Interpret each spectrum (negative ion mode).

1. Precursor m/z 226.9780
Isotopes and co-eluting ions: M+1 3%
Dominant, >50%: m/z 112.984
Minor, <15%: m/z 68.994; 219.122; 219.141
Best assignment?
Reads as inorganic or metal-containing ion. RT 20.8 min. CE 21.5.

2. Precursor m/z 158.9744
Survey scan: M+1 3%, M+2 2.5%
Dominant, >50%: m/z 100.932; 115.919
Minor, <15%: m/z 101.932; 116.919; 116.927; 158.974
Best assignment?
Reads as inorganic or metal-containing ion. RT 20.8 min. CE 21.5.

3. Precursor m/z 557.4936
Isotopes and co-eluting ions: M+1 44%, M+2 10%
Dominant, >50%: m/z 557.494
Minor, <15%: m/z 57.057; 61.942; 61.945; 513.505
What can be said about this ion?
Ion C37H65O3-, likely [M-H]- of C37H66O3; structure open. RT 20.8 min. CE 21.5.

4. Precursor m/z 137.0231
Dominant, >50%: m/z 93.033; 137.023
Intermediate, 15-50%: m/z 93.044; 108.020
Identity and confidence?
Reads as inorganic or metal-containing ion. A better scan would help confirm this. RT 20.9 min. CE 21.5.

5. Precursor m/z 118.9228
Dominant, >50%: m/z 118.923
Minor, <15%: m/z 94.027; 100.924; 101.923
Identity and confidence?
Reads as inorganic or metal-containing ion. A better scan would help confirm this. The spectrum may be mixed. RT 20.9 min. CE 21.5.

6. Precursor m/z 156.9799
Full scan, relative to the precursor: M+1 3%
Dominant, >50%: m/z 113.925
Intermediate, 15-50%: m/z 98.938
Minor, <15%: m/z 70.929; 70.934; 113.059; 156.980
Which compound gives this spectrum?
Reads as inorganic or metal-containing ion. RT 20.9 min. CE 21.5.

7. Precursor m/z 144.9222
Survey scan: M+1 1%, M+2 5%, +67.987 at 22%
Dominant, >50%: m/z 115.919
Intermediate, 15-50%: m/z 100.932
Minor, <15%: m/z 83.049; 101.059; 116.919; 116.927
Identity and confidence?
Reads as inorganic or metal-containing ion. RT 20.9 min. CE 21.5.

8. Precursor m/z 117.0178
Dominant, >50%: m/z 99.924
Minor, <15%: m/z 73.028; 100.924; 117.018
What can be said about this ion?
Reads as inorganic or metal-containing ion. The spectrum may be mixed. RT 20.9 min. CE 21.5.

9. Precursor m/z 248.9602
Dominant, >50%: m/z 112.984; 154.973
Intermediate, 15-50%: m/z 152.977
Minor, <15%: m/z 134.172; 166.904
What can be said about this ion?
Reads as inorganic or metal-containing ion. RT 20.9 min. CE 21.5.

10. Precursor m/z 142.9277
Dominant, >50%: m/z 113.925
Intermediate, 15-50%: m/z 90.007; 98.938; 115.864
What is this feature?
Reads as inorganic or metal-containing ion. The spectrum may be mixed. RT 20.9 min. CE 21.5.

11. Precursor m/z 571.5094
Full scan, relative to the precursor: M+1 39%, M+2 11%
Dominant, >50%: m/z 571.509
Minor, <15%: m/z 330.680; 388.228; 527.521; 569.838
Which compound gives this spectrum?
Tentative composition C38H67O3-. RT 20.9 min. CE 21.5.

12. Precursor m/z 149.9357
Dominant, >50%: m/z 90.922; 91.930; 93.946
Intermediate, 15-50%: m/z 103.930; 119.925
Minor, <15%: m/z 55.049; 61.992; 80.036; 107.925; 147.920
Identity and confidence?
Reads as inorganic or metal-containing ion. RT 20.9 min. CE 21.5.

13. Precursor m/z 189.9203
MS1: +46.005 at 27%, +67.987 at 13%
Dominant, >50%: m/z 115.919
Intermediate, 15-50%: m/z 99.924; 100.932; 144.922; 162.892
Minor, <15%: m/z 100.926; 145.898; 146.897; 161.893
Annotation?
Reads as inorganic or metal-containing ion. RT 20.9 min. CE 21.5.

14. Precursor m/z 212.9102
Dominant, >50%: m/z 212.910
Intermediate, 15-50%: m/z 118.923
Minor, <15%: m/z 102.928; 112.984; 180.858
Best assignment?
Reads as inorganic or metal-containing ion. RT 20.9 min. CE 21.5.

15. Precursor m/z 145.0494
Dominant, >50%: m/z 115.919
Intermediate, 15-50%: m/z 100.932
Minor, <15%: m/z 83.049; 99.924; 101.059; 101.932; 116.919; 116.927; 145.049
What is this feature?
Reads as inorganic or metal-containing ion. The spectrum may be mixed. RT 21.0 min. CE 21.5.

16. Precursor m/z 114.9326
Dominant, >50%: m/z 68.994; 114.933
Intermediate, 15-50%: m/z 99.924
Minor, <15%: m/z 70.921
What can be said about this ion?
Reads as inorganic or metal-containing ion. A better scan would help confirm this. The spectrum may be mixed. RT 21.0 min. CE 21.5.

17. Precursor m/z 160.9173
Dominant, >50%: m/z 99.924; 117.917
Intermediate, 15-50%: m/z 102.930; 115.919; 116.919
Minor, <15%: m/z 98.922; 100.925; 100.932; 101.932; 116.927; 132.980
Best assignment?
Reads as inorganic or metal-containing ion. The spectrum may be mixed. RT 21.0 min. CE 21.5.

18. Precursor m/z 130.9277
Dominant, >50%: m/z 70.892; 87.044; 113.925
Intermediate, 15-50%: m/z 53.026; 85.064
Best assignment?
Reads as inorganic or metal-containing ion. A better scan would help confirm this. The spectrum may be mixed. RT 21.0 min. CE 21.5.

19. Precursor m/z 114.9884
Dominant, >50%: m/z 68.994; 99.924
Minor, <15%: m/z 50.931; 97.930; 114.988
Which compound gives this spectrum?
Reads as inorganic or metal-containing ion. A better scan would help confirm this. The spectrum may be mixed. RT 21.0 min. CE 21.5.

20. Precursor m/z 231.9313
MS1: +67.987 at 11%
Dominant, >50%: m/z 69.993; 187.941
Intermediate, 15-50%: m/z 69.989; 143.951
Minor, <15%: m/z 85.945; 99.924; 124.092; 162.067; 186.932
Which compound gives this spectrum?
Reads as inorganic or metal-containing ion. A better scan would help confirm this. RT 21.0 min. CE 21.5.

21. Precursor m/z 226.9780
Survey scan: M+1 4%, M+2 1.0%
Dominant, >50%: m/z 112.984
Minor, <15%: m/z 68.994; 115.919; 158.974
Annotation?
Reads as inorganic or metal-containing ion. A better scan would help confirm this. RT 21.0 min. CE 21.5.

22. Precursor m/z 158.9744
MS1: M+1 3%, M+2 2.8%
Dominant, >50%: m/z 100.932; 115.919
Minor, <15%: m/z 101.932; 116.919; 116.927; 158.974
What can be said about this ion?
Reads as inorganic or metal-containing ion. RT 21.0 min. CE 21.5.

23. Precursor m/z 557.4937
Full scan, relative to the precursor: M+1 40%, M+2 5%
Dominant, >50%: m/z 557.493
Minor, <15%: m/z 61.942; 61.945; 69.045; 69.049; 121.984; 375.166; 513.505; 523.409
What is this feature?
Ion C37H65O3-, likely [M-H]- of C37H66O3; structure open. RT 21.0 min. CE 21.5.

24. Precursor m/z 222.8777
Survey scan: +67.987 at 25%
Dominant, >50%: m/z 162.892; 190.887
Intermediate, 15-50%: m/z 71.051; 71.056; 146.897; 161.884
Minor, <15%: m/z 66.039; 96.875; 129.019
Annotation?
Reads as inorganic or metal-containing ion. RT 21.0 min. CE 21.5.

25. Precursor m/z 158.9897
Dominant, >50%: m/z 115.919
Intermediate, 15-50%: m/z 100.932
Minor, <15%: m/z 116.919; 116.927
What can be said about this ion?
Reads as inorganic or metal-containing ion. The spectrum may be mixed. RT 21.0 min. CE 21.5.

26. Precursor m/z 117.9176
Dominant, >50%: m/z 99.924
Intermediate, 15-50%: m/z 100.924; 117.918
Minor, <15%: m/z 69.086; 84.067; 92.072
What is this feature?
Reads as inorganic or metal-containing ion. A better scan would help confirm this. The spectrum may be mixed. RT 21.0 min. CE 21.5.

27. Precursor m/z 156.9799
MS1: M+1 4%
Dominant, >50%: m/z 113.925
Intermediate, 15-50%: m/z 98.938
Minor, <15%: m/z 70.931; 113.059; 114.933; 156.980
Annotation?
Reads as inorganic or metal-containing ion. RT 21.0 min. CE 21.5.

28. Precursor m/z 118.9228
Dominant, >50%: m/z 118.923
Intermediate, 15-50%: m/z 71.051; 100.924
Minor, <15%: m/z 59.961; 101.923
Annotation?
Reads as inorganic or metal-containing ion. A better scan would help confirm this. The spectrum may be mixed. RT 21.0 min. CE 21.5.

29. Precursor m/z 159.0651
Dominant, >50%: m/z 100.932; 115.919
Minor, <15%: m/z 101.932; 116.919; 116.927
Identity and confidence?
Reads as inorganic or metal-containing ion. The spectrum may be mixed. RT 21.0 min. CE 21.5.

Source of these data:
Organism: Solanum lycopersicum
Instrument: Thermo Q Exactive Plus Orbitrap
Strain: Moneymaker
Material: roots
Extract: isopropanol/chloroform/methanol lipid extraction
Treatment: hypoxia (48 h waterlogging)
Method: C30 reversed phase, negative mode
This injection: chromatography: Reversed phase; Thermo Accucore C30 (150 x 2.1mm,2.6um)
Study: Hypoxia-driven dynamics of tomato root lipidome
